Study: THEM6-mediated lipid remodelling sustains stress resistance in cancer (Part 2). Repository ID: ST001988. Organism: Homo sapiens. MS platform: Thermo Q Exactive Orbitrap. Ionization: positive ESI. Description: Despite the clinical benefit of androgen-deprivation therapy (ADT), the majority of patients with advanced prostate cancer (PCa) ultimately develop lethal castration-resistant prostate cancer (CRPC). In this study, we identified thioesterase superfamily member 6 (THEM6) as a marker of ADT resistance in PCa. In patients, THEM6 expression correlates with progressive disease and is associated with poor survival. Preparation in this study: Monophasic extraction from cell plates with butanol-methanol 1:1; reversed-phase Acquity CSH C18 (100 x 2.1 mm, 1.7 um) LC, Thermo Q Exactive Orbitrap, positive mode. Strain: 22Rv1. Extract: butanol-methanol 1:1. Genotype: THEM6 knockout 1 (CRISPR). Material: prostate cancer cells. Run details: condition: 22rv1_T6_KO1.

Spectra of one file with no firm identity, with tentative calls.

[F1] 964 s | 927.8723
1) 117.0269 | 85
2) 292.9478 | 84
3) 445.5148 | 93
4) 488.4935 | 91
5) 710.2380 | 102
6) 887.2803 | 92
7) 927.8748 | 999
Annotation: Tentative composition C59H116NaO5+. This ion alone may not settle the call.

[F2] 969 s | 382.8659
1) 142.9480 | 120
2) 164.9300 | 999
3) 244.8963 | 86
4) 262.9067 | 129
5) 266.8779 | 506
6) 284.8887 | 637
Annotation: Reads as inorganic or metal-containing ion.

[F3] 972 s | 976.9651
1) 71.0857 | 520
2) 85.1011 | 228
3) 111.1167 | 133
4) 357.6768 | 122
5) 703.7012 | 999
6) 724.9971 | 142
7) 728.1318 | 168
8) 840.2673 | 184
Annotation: Tentative composition C63H126NO5+.

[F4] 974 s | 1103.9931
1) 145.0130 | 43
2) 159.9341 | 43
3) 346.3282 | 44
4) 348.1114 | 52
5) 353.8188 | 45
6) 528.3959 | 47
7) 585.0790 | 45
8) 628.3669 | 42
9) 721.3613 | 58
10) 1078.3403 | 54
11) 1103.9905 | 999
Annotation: Tentative composition C71H132NaO6+. This ion alone may not settle the call.

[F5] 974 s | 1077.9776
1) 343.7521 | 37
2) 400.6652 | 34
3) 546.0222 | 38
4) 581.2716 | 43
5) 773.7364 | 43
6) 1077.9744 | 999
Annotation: Tentative composition C71H129O6+.

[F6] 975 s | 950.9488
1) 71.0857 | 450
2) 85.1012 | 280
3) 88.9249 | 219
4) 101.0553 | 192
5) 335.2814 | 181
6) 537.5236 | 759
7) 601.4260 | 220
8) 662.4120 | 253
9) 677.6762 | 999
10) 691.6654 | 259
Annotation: Tentative composition C61H124NO5+.

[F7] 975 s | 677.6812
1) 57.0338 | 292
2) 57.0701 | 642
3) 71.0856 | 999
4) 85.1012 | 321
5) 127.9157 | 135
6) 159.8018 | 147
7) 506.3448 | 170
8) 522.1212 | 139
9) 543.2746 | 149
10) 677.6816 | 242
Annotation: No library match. Tentative formulas, best first: C45H89O3+ (60% of fragment height). If right, neutral C45H88O3, [M+H]+. Assuming C45H89O3+: fragment formulas: 85.1012 C6H13+, 71.0856 C5H11+, 57.0701 C4H9+, 57.0338 C3H5O+.

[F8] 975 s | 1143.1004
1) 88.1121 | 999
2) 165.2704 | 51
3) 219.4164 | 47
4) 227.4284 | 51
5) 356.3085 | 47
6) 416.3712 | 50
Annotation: Tentative composition C74H144NO6+.

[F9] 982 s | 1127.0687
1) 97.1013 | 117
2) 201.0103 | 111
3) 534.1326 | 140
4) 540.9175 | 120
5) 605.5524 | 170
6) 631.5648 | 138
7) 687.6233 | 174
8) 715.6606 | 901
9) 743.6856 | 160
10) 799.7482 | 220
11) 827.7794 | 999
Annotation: Tentative composition C73H140NO6+.

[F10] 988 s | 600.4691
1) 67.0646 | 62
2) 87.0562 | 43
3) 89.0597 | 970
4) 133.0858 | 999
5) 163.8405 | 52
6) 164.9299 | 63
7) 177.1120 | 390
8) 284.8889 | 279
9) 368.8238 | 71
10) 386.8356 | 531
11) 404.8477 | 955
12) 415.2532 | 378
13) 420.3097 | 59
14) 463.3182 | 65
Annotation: [M+NH4]+ of C30H62O10; probably Polidocanol, CCCCCCCCCCCCOCCOCCOCCOCCOCCOCCOCCOCCOCCO or a near isomer. Likely class: Organooxygen compounds.
Possible structures for C30H62O10 [M+NH4]+ (probability): Polidocanol, CCCCCCCCCCCCOCCOCCOCCOCCOCCOCCOCCOCCOCCO, p=0.88 | not listed, p=0.12
Peak assignments: 415.2532 = C18H39O10+ | 177.1120 = C8H17O4+ | 133.0858 = C6H13O3+ | 89.0597 = C4H9O2+

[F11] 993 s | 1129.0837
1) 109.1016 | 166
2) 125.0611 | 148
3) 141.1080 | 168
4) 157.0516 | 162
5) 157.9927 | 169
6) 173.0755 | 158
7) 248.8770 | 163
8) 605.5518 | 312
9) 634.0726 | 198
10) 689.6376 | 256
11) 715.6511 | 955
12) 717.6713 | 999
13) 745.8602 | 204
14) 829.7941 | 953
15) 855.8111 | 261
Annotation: The ion is C73H142NO6+.

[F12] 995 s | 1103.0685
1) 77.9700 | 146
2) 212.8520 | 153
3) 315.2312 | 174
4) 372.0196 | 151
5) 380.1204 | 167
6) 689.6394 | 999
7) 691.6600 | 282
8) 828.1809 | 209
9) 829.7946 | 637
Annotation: Tentative composition C71H140NO6+.

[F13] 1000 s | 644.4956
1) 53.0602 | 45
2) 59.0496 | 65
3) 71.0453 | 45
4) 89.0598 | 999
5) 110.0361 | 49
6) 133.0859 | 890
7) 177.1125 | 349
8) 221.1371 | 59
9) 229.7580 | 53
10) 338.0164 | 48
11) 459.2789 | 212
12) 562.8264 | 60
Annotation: Likely formula C32H66O11 ([M+NH4]+, ion C32H70NO11+).
Possible structures for C32H66O11 [M+NH4]+ (probability): CCCCCCCCCCCCOCCOCCOCCOCCOCCOCCOCCOCCOCCOCCO, p=0.37 | CC(C)CC(C)CC(CC(C)C)OCCOCCOCCOCCOCCOCCOCCOCCOCCOCCO, p=0.06 | CCCCCCCCCCC(C)OCCOCCOCCOCCOCCOCCOCCOCCOCCOCCO (in silico), p=0.04 | not listed, p=0.53
Peak assignments: 459.2789 = C20H43O11+ | 177.1125 = C8H17O4+ | 133.0859 = C6H13O3+ | 89.0598 = C4H9O2+ | 59.0496 = C3H7O+

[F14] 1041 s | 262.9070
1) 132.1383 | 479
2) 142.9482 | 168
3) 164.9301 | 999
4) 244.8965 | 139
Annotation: Reads as inorganic or metal-containing ion.

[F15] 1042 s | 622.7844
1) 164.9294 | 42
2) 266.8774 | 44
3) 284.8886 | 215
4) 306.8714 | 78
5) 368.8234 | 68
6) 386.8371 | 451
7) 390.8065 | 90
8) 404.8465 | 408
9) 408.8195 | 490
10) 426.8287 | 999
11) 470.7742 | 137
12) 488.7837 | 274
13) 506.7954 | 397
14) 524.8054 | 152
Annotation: Reads as inorganic or metal-containing ion.

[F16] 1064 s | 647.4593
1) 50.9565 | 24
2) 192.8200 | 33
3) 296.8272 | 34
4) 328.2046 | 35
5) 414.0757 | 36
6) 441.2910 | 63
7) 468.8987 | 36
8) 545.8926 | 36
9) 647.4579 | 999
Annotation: [M+H]+ of C42H63O3P, probably Irgafos 168, CC(C)(C)c1ccc(OP(Oc2ccc(C(C)(C)C)cc2C(C)(C)C)Oc2ccc(C(C)(C)C)cc2C(C)(C)C)c(C(C)(C)C)c1.
